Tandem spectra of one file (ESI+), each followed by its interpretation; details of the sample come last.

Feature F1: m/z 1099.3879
143.080 (35, C6H11N2O2+), 160.041 (32, C6H10NO2S+), 249.088 (7), 274.117 (5), 333.089 (20), 334.092 (3), 376.096 (13), 391.159 (5), 408.121 (100), 409.124 (19), 410.121 (6), 518.171 (3), 550.196 (46), 551.199 (12), 552.198 (4)
Annotation?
Ion formula probably C48H63N10O16S2+. Estimated probability 0.73. RT = 4.2 min.
Candidates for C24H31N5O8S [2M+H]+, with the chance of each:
  CCN1CCN(C(=O)NC(C(=O)NC(C(=O)OC)C2NC(C(=O)O)C(C)(C)S2)c2ccccc2)C(=O)C1=O, p=0.30
  something else, p=0.70

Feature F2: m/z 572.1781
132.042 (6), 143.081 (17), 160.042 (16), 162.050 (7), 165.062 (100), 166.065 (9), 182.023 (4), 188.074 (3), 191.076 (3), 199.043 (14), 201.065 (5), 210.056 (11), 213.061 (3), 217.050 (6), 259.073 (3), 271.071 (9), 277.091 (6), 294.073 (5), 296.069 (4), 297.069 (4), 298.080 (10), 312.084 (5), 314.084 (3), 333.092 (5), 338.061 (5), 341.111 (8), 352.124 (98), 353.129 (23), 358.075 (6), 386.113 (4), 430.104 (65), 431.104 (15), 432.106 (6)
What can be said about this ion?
Tentatively CCN1CCN(C(=O)NC(C(=O)NC(C(=O)OC)C2NC(C(=O)O)C(C)(C)S2)c2ccccc2)C(=O)C1=O or a related isomer (C24H31N5O8S, [M+Na]+). Estimated probability 0.56. RT = 4.3 min.
Candidates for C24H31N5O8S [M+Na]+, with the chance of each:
  CCN1CCN(C(=O)NC(C(=O)NC(C(=O)OC)C2NC(C(=O)O)C(C)(C)S2)c2ccccc2)C(=O)C1=O, p=0.56
  something else, p=0.44

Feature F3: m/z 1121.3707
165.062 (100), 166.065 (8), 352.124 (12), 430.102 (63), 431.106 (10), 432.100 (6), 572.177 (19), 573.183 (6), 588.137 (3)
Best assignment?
Ion formula probably C48H62N10NaO16S2+. Another ion of the same compound would help confirm this. Estimated probability 0.72. RT = 4.3 min

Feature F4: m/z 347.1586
101.020 (4), 108.081 (5, C7H10N+), 110.062 (4), 115.036 (6), 131.072 (8), 138.053 (6, C7H8NO2+), 143.080 (7, C6H11N2O2+), 145.080 (6), 146.096 (9, C10H12N+), 159.070 (4), 160.052 (4), 160.074 (5, C10H10NO+), 161.069 (10, C9H9N2O+), 172.080 (6), 173.067 (9), 174.089 (17, C11H12NO+), 181.030 (4), 184.059 (5, C8H10NO4+), 187.118 (11), 188.104 (9, C12H14NO+), 189.107 (10), 190.091 (6), 191.080 (17, C10H11N2O2+), 199.033 (7, C7H7N2O5+), 205.036 (4), 213.119 (6), 215.072 (5), 215.118 (100, C13H15N2O+), 216.116 (23), 231.113 (12, C13H15N2O2+), 246.040 (6, C12H8NO5+), 260.124 (5, C15H18NO3+ (C3H5NO2 lost)), 269.125 (11, C16H17N2O2+ (C2H6O3 lost)), 270.130 (5), 289.114 (7, C15H17N2O4+ (C3H6O lost)), 312.087 (5)
What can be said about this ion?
Ion formula probably C18H23N2O5+. This scan alone may not settle the call. Estimated probability 0.64. RT = 4.3 min

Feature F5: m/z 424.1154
104.048 (49, C7H6N+), 105.032 (20, C7H5O+), 114.035 (34), 115.021 (10, C5H7OS+), 116.028 (8), 125.033 (8, C5H5N2O2+), 137.070 (12, C7H9N2O+), 142.030 (12), 143.045 (42, C5H7N2O3+), 160.043 (100, C6H10NO2S+), 161.045 (11), 162.035 (11), 167.077 (8), 169.020 (10), 173.982 (8), 175.049 (20, C9H7N2O2+), 181.057 (8), 195.074 (15, C9H11N2O3+), 197.034 (8), 200.035 (27, C8H10NO3S+), 209.060 (8), 229.066 (22), 231.072 (10), 239.049 (9), 242.058 (9), 243.042 (13), 247.076 (12), 254.057 (14), 274.077 (8), 299.050 (12, C16H11O6+), 300.061 (17), 332.083 (9, C15H14N3O6+ (C3H8OS lost)), 340.088 (8, C17H14N3O5+ (CH8O2S lost)), 374.074 (21, C17H16N3O5S+ (CH6O2 lost)), 406.106 (43, C18H20N3O6S+ (H2O lost)), 408.098 (8)
Which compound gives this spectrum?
Ion C18H22N3O7S+, likely [M+H]+ of C18H21N3O7S; structure open. Estimated probability 0.85. RT = 4.4 min

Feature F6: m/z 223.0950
105.069 (4), 121.026 (8, C7H5O2+), 135.043 (9, C8H7O2+ (C4H8O2 lost)), 135.078 (3), 139.037 (37, C7H7O3+ (C5H8O lost)), 152.047 (12), 153.053 (19, C8H9O3+ (C4H6O lost)), 163.074 (32, C10H11O2+ (C2H4O2 lost)), 164.077 (4), 166.059 (3), 181.084 (100, C10H13O3+ (C2H2O lost)), 182.089 (12)
What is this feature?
Composition C12H15O4+; not identified further. Class: Fatty Acyls. Estimated probability 1.00. RT = 4.6 min.
Candidates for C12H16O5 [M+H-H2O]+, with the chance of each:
  CMPF, CCCc1oc(CCC(=O)O)c(C(=O)O)c1C, p=0.30
  something else, p=0.70

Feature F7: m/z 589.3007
297.122 (36, C17H17N2O3+), 298.129 (7), 345.179 (3), 346.181 (3), 360.212 (3), 361.213 (3), 390.178 (3), 404.194 (5, C24H26N3O3+), 418.219 (3), 419.220 (5, C27H31O4+), 462.199 (11), 463.204 (9), 464.220 (100), 465.218 (27, C30H29N2O3+), 466.226 (6), 589.301 (10, precursor)
Identity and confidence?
Ion C33H41N4O6+, likely [M+H]+ of C33H40N4O6; structure open. Class: Tetrapyrroles and derivatives. Estimated probability 0.81. RT = 4.7 min.
Candidates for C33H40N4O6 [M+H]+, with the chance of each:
  CCC1=C(C)C(C=c2[nH]c(=Cc3[nH]c(CC4NC(=O)C(C)=C4CC)c(C)c3CCC(=O)O)c(CCC(=O)O)c2C)=NC1=O, p=0.47
  something else, p=0.53

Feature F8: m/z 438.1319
104.047 (32, C7H6N+), 111.017 (48, C4H3N2O2+), 112.041 (8), 114.036 (48, C5H8NS+), 115.018 (11), 126.018 (18, C5H4NO3+), 129.027 (10, C4H5N2O3+), 141.029 (9, C5H5N2O3+), 143.044 (52, C5H7N2O3+), 154.033 (8), 159.054 (10, C9H7N2O+), 160.042 (91, C6H10NO2S+), 161.045 (9), 172.040 (21), 175.049 (29, C9H7N2O2+), 185.067 (12), 195.074 (24, C9H11N2O3+), 197.035 (8), 200.036 (100, C8H10NO3S+), 201.040 (10), 202.033 (8), 215.046 (22), 229.063 (29), 232.064 (17, C9H14NO4S+), 242.053 (15, C12H8N3O3+), 243.042 (19), 247.076 (9), 254.054 (31, C13H8N3O3+), 256.070 (10, C13H10N3O3+), 261.052 (8), 275.064 (31), 300.059 (16, C14H10N3O5+), 331.068 (8), 332.078 (13, C13H18NO7S+), 374.076 (25, C17H16N3O5S+ (C2H8O2 lost)), 406.106 (72, C18H20N3O6S+ (CH4O lost))
Identity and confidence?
Ion C19H24N3O7S+, likely [M+H]+ of C19H23N3O7S; structure open. Estimated probability 0.88. RT = 4.8 min

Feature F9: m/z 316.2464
85.027 (100, C4H5O2+), 86.028 (3), 129.072 (3), 144.100 (30, C7H14NO2+), 155.142 (4, C10H19O+), 257.172 (14, C14H25O4+ (C3H9N lost)), 258.179 (6), 316.247 (16, precursor)
Best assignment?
Ion formula probably C17H34NO4+. Estimated probability 0.80. RT = 4.9 min

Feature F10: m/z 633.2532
133.085 (6), 188.069 (6, C11H10NO2+), 190.081 (5, C6H12N3O4+), 205.094 (7), 207.112 (3), 227.113 (3), 239.118 (5, C15H15N2O+), 255.108 (8), 269.120 (4), 271.109 (6), 273.127 (4), 283.108 (5), 284.117 (4, C19H14N3+), 285.123 (6), 286.133 (5, C19H16N3+), 287.112 (4), 287.136 (6), 299.137 (100), 300.143 (17, C14H22NO6+), 301.117 (20), 317.112 (3), 326.127 (4, C21H16N3O+), 327.133 (6), 345.154 (3), 399.150 (4), 427.147 (12), 429.168 (13, C27H25O5+), 430.172 (3), 633.254 (23, precursor)
What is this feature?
Ion formula probably C33H37N4O9+. Estimated probability 0.63. RT = 5.1 min

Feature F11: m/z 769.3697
84.081 (8, C5H10N+), 102.053 (5), 110.068 (10), 112.084 (4), 115.084 (6), 120.078 (47), 121.082 (6), 129.102 (19, C6H13N2O+), 130.064 (13, C9H8N+), 130.101 (5), 136.074 (13, C8H10NO+), 144.080 (4, C10H10N+), 147.114 (5, C11H15+), 159.088 (26), 162.091 (8, C10H12NO+), 182.070 (4), 186.088 (4), 187.076 (7), 199.107 (9, C9H15N2O3+), 201.085 (6), 207.111 (100), 208.115 (13), 217.095 (4), 226.117 (7, C10H16N3O3+), 227.099 (6), 233.164 (5, C14H21N2O+), 235.107 (24, C12H15N2O3+), 240.138 (6), 244.094 (7), 305.127 (4), 310.178 (7), 311.181 (4), 355.196 (8), 364.168 (5), 382.175 (7), 386.167 (4)
Identity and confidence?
Ion formula probably C40H49N8O8+. This scan alone may not settle the call. Estimated probability 0.63. RT = 5.2 min

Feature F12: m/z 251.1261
112.991 (4), 121.026 (11, C7H5O2+), 135.041 (54, C8H7O2+), 136.043 (8), 139.007 (5), 139.036 (31), 153.054 (49, C8H9O3+ (C6H10O lost)), 163.110 (3), 191.106 (9, C12H15O2+ (C2H4O2 lost)), 205.124 (9), 209.117 (100, C12H17O3+ (C2H2O lost)), 210.120 (10)
What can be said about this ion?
Ion C14H19O4+, likely [M+H]+ of C14H18O4; structure open. Estimated probability 0.79. RT = 5.4 min

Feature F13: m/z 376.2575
96.079 (2, C6H10N+), 125.069 (3, C6H9N2O+), 126.053 (2, C6H8NO2+), 191.119 (3), 208.143 (8, C11H18N3O+), 209.127 (31, C11H17N2O2+), 210.112 (3, C11H16NO3+), 218.127 (15, C12H16N3O+), 219.113 (3, C12H15N2O2+), 220.110 (2), 260.237 (5, C18H30N+), 262.252 (21, C18H32N+), 263.257 (4), 274.185 (3), 275.176 (14, C16H23N2O2+), 276.175 (3, C20H22N+), 292.200 (35, C16H26N3O2+ (C5H8O lost)), 293.131 (1), 293.188 (16), 294.193 (2), 302.184 (38, C17H24N3O2+ (C4H10O lost)), 303.188 (8), 358.247 (3, C21H32N3O2+ (H2O lost)), 376.258 (100, precursor)
Best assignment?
Tentatively CC(C)(C)C(=O)Nc1cc(NC(=O)C(C)(C)C)cc(NC(=O)C(C)(C)C)c1 (C21H33N3O3, [M+H]+). Class: Benzene and substituted derivatives. Estimated probability 0.69. RT = 5.5 min.
Candidates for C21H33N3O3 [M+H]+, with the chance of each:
  CC(C)(C)C(=O)Nc1cc(NC(=O)C(C)(C)C)cc(NC(=O)C(C)(C)C)c1, p=0.69
  something else, p=0.31

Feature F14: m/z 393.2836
209.126 (7, C11H17N2O2+), 275.170 (4), 292.200 (11, C16H26N3O2+), 293.184 (9, C16H25N2O3+), 302.186 (16), 303.188 (3), 376.258 (100, C21H34N3O3+ (NH3 lost)), 377.263 (21)
What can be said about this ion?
Tentatively CC(C)(C)C(=O)Nc1cc(NC(=O)C(C)(C)C)cc(NC(=O)C(C)(C)C)c1 (C21H33N3O3, [M+NH4]+). Class: Benzene and substituted derivatives. Estimated probability 0.67. RT = 5.5 min.
Candidates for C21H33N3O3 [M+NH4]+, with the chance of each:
  CC(C)(C)C(=O)Nc1cc(NC(=O)C(C)(C)C)cc(NC(=O)C(C)(C)C)c1, p=0.67
  N-[3,5-bis(2-methylbutanoylamino)phenyl]-2-methylbutanamide, CCC(C)C(=O)Nc1cc(NC(=O)C(C)CC)cc(NC(=O)C(C)CC)c1, p=0.05
  something else, p=0.28

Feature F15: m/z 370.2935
79.051 (4), 85.027 (100, C4H5O2+), 93.070 (7, C7H9+), 107.082 (6), 109.101 (8, C8H13+), 121.099 (15), 129.073 (5), 135.119 (6), 144.100 (24, C7H14NO2+), 145.105 (6), 153.127 (5, C10H17O+), 157.045 (7), 191.181 (12), 209.188 (13, C14H25O+), 247.930 (9), 311.225 (22), 370.293 (39, precursor)
Which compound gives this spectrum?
A weak lead: CAR 14:1, C21H40NO4, [M]+. Estimated probability 0.56. RT = 5.8 min

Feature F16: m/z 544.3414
104.106 (16, C5H14NO+), 124.999 (5, C2H6O4P+), 184.073 (100), 185.076 (6), 483.250 (6), 526.331 (3), 544.341 (12, precursor)
Identity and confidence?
Probably LPC 20:4, C28H50NO7P, as [M+H]+. Estimated probability 0.89. RT = 6.3 min

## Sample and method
Organism: Homo sapiens
Instrument: maXis
Sample metadata: material: plasma
Title: S aureus infection biomarkers
